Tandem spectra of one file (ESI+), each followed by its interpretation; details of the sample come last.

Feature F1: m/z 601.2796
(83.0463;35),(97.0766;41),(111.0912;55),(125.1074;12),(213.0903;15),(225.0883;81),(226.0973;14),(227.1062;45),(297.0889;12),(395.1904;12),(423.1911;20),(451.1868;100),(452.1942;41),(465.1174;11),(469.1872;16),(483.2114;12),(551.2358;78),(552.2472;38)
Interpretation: Small ions: 125.1074 C7H13N2+, 111.0912 C6H11N2+, 97.0766 C5H9N2+. Formula: undetermined. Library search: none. tR 30.9 min.

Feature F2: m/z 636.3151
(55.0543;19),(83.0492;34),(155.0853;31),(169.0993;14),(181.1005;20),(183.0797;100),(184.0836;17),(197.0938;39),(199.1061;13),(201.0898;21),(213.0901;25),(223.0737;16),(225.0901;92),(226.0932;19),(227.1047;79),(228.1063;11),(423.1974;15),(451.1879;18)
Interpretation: Likely formula C36H42O9 ([M+NH4]+, ion C36H46NO9+). Class: Prenol lipids. Estimated probability 0.85. tR 30.8 min.
Assigned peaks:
55.0543 = C4H7+
83.0492 = C5H7O+
155.0853 = C12H11+
169.0993 = C13H13+
181.1005 = C14H13+
183.0797 = C13H11O+
197.0938 = C14H13O+
201.0898 = C13H13O2+
213.0901 = C14H13O2+
223.0737 = C15H11O2+
227.1047 = C15H15O2+
423.1974 = C22H31O8+
Possible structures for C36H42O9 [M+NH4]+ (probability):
18% CC=C(C)C(=O)OCC1(O)C2CC2C2(C)C1CC1=C(C)C(=O)OC13C1C(=C(C)C(=O)OC)C(=O)C(O)C4(C)C1=C(CC32)C1CC14
10% CC=C(C)C(=O)OCC1C2CC2C2(C)C1CC1=C(CO)C(=O)OC13C1C(=C(C)C(=O)OC)C(=O)C(O)C4(C)C1=C(CC32)C1CC14
72% something else

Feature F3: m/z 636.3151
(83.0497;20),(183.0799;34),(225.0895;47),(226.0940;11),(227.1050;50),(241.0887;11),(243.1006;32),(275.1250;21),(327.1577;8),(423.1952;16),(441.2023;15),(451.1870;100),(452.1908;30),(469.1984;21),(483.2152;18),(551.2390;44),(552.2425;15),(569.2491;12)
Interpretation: Likely formula C36H42O9 ([M+NH4]+, ion C36H46NO9+). Estimated probability 0.86. tR 30.8 min.
Assigned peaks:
83.0497 = C5H7O+
183.0799 = C13H11O+
227.1050 = C15H15O2+
241.0887 = C8H17O8+
243.1006 = C15H15O3+
275.1250 = C16H19O4+
327.1577 = C20H23O4+
441.2023 = C29H29O4+
551.2390 = C35H35O6+
569.2491 = C35H37O7+
Possible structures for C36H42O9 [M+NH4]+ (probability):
18% CC=C(C)C(=O)OCC1(O)C2CC2C2(C)C1CC1=C(C)C(=O)OC13C1C(=C(C)C(=O)OC)C(=O)C(O)C4(C)C1=C(CC32)C1CC14
10% CC=C(C)C(=O)OCC1C2CC2C2(C)C1CC1=C(CO)C(=O)OC13C1C(=C(C)C(=O)OC)C(=O)C(O)C4(C)C1=C(CC32)C1CC14
72% something else

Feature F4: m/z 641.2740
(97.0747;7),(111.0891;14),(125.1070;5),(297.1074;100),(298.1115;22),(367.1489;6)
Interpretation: Best ion formula, uncertain: C36H42NaO9+. Another ion of the same compound would help confirm this. Estimated probability 0.78. tR 30.9 min.
Assigned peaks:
297.1074 = C16H18NaO4+
367.1489 = C20H24NaO5+

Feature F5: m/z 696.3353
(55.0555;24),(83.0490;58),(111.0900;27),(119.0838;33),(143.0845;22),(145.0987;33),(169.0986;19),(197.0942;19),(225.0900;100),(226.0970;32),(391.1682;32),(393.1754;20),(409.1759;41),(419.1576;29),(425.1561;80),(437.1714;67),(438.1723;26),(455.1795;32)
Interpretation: Best ion formula, uncertain: C38H50NO11+. Estimated probability 0.90. tR 30.9 min.
Assigned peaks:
83.0490 = C5H7O+
119.0838 = C9H11+
143.0845 = C11H11+
197.0942 = C14H13O+
226.0970 = C15H14O2+•
393.1754 = C17H29O10+
419.1576 = C21H25NO8+•
425.1561 = C24H25O7+
455.1795 = C21H29NO10+•

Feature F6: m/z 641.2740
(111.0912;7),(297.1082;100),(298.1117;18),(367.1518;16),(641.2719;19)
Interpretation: Likely formula C36H42O9 ([M+Na]+, ion C36H42NaO9+). Another ion of the same compound would help confirm this. Estimated probability 0.72. tR 30.9 min.
Assigned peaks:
297.1082 = C16H18NaO4+
641.2719 = C36H42NaO9+ (precursor)

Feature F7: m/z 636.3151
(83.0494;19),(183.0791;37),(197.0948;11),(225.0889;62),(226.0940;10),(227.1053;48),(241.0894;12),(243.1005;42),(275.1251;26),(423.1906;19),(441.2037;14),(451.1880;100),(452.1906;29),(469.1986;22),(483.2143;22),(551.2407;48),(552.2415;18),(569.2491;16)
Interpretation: Likely formula C36H42O9 ([M+NH4]+, ion C36H46NO9+). Class: Prenol lipids. Estimated probability 0.86. tR 30.9 min.
Assigned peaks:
83.0494 = C5H7O+
183.0791 = C13H11O+
197.0948 = C14H13O+
227.1053 = C15H15O2+
241.0894 = C8H17O8+
243.1005 = C15H15O3+
275.1251 = C16H19O4+
441.2037 = C29H29O4+
551.2407 = C35H35O6+
569.2491 = C35H37O7+
Possible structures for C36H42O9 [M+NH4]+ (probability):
18% CC=C(C)C(=O)OCC1(O)C2CC2C2(C)C1CC1=C(C)C(=O)OC13C1C(=C(C)C(=O)OC)C(=O)C(O)C4(C)C1=C(CC32)C1CC14
10% CC=C(C)C(=O)OCC1C2CC2C2(C)C1CC1=C(CO)C(=O)OC13C1C(=C(C)C(=O)OC)C(=O)C(O)C4(C)C1=C(CC32)C1CC14
72% something else

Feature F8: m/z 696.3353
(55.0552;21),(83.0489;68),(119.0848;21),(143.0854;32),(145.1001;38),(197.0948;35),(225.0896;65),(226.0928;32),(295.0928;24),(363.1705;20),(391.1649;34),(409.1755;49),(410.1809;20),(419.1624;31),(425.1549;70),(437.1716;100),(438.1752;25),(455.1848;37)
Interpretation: Best ion formula, uncertain: C38H50NO11+. Estimated probability 0.90. tR 30.8 min.
Assigned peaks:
55.0552 = C4H7+
83.0489 = C5H7O+
119.0848 = C9H11+
143.0854 = C11H11+
145.1001 = C11H13+
197.0948 = C14H13O+
295.0928 = C18H15O4+
363.1705 = C27H23O+
425.1549 = C24H25O7+

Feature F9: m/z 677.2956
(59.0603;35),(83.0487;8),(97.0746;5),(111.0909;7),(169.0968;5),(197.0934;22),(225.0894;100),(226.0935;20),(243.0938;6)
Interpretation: Small ions: 111.0909 C6H11N2+, 59.0603 C2H7N2+. Formula: undetermined. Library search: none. tR 30.8 min.

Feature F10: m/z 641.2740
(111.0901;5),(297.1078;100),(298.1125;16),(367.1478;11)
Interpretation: Likely formula C36H42O9 ([M+Na]+, ion C36H42NaO9+). Another ion of the same compound would help confirm this. Estimated probability 0.70. tR 30.9 min.
Assigned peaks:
297.1078 = C16H18NaO4+
367.1478 = C20H24NaO5+

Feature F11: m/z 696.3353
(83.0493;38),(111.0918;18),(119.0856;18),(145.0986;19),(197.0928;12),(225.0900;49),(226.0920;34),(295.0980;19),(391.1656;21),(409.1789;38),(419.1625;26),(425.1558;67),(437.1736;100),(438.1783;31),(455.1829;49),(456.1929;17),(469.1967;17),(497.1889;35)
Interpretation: Best ion formula, uncertain: C38H50NO11+. tR 30.9 min.

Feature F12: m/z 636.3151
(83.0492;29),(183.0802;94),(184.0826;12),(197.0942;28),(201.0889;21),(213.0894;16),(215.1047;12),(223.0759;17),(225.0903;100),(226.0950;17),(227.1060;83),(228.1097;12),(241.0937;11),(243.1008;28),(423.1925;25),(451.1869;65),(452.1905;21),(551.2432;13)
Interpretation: Likely formula C36H42O9 ([M+NH4]+, ion C36H46NO9+). Estimated probability 0.88. tR 30.8 min.
Assigned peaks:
83.0492 = C5H7O+
183.0802 = C13H11O+
197.0942 = C14H13O+
201.0889 = C13H13O2+
213.0894 = C14H13O2+
215.1047 = C14H15O2+
223.0759 = C15H11O2+
227.1060 = C15H15O2+
241.0937 = C11H15NO5+•
243.1008 = C15H15O3+
551.2432 = C35H35O6+
Possible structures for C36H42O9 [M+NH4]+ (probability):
18% CC=C(C)C(=O)OCC1(O)C2CC2C2(C)C1CC1=C(C)C(=O)OC13C1C(=C(C)C(=O)OC)C(=O)C(O)C4(C)C1=C(CC32)C1CC14
10% CC=C(C)C(=O)OCC1C2CC2C2(C)C1CC1=C(CO)C(=O)OC13C1C(=C(C)C(=O)OC)C(=O)C(O)C4(C)C1=C(CC32)C1CC14
72% something else

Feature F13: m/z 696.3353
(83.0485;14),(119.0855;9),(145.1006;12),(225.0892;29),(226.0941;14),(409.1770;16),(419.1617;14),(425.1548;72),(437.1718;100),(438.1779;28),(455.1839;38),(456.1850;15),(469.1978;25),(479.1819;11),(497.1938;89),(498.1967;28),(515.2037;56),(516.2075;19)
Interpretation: Likely formula C38H46O11 ([M+NH4]+, ion C38H50NO11+). tR 30.8 min.

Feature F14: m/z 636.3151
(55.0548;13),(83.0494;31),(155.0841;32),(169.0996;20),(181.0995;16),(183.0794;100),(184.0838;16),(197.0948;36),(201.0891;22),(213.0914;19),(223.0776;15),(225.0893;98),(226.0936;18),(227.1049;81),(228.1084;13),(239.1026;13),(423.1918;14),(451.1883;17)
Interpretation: Likely formula C36H42O9 ([M+NH4]+, ion C36H46NO9+). Estimated probability 0.86. tR 30.8 min.
Assigned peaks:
55.0548 = C4H7+
83.0494 = C5H7O+
155.0841 = C12H11+
169.0996 = C13H13+
181.0995 = C14H13+
183.0794 = C13H11O+
197.0948 = C14H13O+
201.0891 = C13H13O2+
213.0914 = C14H13O2+
227.1049 = C15H15O2+
Possible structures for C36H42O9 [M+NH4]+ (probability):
18% CC=C(C)C(=O)OCC1(O)C2CC2C2(C)C1CC1=C(C)C(=O)OC13C1C(=C(C)C(=O)OC)C(=O)C(O)C4(C)C1=C(CC32)C1CC14
10% CC=C(C)C(=O)OCC1C2CC2C2(C)C1CC1=C(CO)C(=O)OC13C1C(=C(C)C(=O)OC)C(=O)C(O)C4(C)C1=C(CC32)C1CC14
72% something else

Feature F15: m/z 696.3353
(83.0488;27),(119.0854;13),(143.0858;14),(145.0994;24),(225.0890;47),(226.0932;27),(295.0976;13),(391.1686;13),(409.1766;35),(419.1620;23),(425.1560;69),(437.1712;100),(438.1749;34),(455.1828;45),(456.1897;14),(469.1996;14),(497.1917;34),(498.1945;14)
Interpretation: Best ion formula, uncertain: C38H50NO11+. tR 30.8 min.

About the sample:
Source: Sarcandra hainanensis
MS platform: 6520B Q-TOF LC/MS
Preparation in this study: Plant extract analysed by UPLC-MS/MS on an Agilent 6520B Q-TOF in positive mode, with separate acquisitions for precursor ranges 200-400, 400-600 and 600-1000.
Sample metadata: material: plant extract
Study: UPLC-MS/MS data of Sarcandra hainanensis extract
